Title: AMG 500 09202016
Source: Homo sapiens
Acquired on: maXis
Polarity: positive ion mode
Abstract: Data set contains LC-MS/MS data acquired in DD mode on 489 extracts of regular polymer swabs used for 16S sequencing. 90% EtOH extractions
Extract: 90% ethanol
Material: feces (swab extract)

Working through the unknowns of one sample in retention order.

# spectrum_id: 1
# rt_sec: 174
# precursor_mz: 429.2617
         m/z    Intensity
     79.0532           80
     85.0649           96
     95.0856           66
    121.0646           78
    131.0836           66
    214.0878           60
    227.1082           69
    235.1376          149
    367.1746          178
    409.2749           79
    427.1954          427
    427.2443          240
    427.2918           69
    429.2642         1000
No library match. No formula scored well. By mass alone: 121.0646 C8H9O+, 95.0856 C7H11+, 85.0649 C5H9O+.

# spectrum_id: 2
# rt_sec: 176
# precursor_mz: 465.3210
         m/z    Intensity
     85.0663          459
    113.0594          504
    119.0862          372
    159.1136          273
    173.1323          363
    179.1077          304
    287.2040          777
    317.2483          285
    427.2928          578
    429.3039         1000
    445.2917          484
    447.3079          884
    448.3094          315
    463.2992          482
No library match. No formula scored well. By mass alone: 173.1323 C13H17+, 119.0862 C9H11+, 113.0594 C6H9O2+.

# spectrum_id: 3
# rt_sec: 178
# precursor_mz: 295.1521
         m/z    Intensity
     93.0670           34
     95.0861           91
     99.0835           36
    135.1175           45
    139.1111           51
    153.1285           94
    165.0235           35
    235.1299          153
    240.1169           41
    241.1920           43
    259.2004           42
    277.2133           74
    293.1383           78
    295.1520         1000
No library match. No formula scored well. By mass alone: 95.0861 C7H11+.

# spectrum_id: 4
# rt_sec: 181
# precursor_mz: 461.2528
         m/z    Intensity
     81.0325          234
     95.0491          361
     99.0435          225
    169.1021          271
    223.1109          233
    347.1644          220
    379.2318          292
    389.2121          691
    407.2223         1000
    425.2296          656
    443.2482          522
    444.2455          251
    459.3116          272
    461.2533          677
Best ion formula, uncertain: C26H37O7+. Estimated probability 0.88.
Fragment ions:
- 461.2533 = precursor
- 407.2223 = C26H31O4+ (3 H2O lost)
- 389.2121 = C26H29O3+ (H8O4 lost)
- 347.1644 = C23H23O3+
- 223.1109 = C16H15O+
- 169.1021 = C13H13+
- 99.0435 = C5H7O2+
- 95.0491 = C6H7O+

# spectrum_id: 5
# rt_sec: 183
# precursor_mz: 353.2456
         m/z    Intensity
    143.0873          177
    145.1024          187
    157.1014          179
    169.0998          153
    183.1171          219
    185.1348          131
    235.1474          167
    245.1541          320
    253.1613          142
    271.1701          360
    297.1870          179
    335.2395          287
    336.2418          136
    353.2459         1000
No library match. No formula scored well. By mass alone: 157.1014 C12H13+.

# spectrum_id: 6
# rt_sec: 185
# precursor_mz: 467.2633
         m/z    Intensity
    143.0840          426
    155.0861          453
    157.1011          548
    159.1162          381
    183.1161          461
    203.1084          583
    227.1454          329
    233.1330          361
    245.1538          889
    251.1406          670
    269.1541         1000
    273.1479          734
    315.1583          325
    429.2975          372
Likely formula C25H38O8 ([M+H]+, ion C25H39O8+).

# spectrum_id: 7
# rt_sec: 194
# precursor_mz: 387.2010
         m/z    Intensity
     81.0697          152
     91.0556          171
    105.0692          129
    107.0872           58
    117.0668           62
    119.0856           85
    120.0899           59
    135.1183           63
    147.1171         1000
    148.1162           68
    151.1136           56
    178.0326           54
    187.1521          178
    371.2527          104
Likely formula C19H30O8 ([M+H]+, ion C19H31O8+). Class: Prenol lipids. Estimated probability 0.80.
Possible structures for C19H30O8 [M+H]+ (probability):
- Citroside A, CC(=O)C=C=C1C(C)(C)CC(O)CC1(C)OC1OC(CO)C(O)C(O)C1O: 0.43
- CC(=O)C1OC1C1=C(C)CC(OC2OC(CO)C(O)C(O)C2O)CC1(C)C: 0.06
- CC(=O)C1CCC(=C(C)C=O)CCCC1OC1OC(CO)C(O)C(O)C1O: 0.06
- other: 0.45
Fragment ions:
- 147.1171 = C11H15+
- 119.0856 = C9H11+
- 105.0692 = C8H9+
- 81.0697 = C6H9+

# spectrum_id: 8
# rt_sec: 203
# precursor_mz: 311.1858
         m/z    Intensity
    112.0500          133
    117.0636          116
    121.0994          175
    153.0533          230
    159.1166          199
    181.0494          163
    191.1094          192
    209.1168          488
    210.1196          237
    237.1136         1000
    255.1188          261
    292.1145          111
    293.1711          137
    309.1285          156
Best ion formula, uncertain: C17H27O5+.

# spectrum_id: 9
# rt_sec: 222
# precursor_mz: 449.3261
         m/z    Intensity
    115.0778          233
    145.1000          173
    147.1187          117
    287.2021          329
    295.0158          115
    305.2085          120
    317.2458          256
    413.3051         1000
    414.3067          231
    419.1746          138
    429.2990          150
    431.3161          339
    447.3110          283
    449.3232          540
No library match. No formula scored well. Losses from the precursor: H2O to 431.3161, 2 H2O to 413.3051.

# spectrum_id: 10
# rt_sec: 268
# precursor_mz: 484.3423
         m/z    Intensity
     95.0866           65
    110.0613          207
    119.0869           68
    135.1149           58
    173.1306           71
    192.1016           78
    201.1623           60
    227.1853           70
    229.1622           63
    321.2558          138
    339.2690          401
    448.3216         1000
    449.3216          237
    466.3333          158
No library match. No formula scored well. Losses from the precursor: H2O to 466.3333, 2 H2O to 448.3216.

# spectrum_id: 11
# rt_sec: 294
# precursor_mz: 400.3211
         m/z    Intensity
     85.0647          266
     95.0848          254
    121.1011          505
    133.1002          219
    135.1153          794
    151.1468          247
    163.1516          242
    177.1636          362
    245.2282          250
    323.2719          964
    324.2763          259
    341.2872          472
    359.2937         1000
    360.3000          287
Best ion formula, uncertain: C26H42NO2+. This ion alone may not settle the call.

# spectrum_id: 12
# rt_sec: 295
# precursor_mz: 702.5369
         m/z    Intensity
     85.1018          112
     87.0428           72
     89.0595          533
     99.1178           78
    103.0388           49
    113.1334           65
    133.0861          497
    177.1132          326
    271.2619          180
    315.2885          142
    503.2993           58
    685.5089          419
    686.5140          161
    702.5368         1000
[M+NH4]+ of C35H72O12; a weak lead is CCCCCCCCCCCCCOCCOCCOCCOCCOCCOCCOCCOCCOCCOCCOCCO or something close to it. Class: Organooxygen compounds. Estimated probability 0.51.
Possible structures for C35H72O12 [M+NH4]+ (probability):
- CCCCCCCCCCCCCOCCOCCOCCOCCOCCOCCOCCOCCOCCOCCOCCO: 0.41
- CC(C)CCCCCCCCCCOCCOCCOCCOCCOCCOCCOCCOCCOCCOCCOCCO: 0.07
- other: 0.52
Fragment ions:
- 702.5368 = precursor
- 685.5089 = C35H73O12+ (NH3 lost)
- 315.2885 = C19H39O3+
- 177.1132 = C8H17O4+
- 133.0861 = C6H13O3+
- 113.1334 = C8H17+
- 103.0388 = C4H7O3+
- 99.1178 = C7H15+
- 89.0595 = C4H9O2+
- 85.1018 = C6H13+

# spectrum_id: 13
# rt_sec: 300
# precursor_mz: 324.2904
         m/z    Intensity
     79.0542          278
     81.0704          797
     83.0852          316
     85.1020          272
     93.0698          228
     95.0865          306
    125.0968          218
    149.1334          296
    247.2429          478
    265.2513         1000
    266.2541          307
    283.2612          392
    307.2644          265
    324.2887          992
Best ion formula, uncertain: C20H38NO2+. Estimated probability 0.64.
Fragment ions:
- 324.2887 = precursor
- 307.2644 = C20H35O2+ (NH3 lost)
- 247.2429 = C18H31+ (C2H7NO2 lost)
- 149.1334 = C11H17+
- 125.0968 = C8H13O+
- 95.0865 = C7H11+
- 93.0698 = C7H9+
- 85.1020 = C6H13+
- 83.0852 = C6H11+
- 81.0704 = C6H9+
- 79.0542 = C6H7+

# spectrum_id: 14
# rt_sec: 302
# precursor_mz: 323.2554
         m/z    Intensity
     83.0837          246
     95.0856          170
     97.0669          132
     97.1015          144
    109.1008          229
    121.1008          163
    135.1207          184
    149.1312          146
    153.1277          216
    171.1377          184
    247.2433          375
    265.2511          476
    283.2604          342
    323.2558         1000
Best ion formula, uncertain: C18H36NaO3+.

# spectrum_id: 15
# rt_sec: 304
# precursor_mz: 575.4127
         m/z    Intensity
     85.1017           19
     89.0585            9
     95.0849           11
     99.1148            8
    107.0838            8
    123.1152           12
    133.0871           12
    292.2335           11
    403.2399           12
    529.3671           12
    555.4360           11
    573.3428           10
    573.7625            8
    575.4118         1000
Best ion formula, uncertain: C29H60NaO9+. This ion alone may not settle the call.
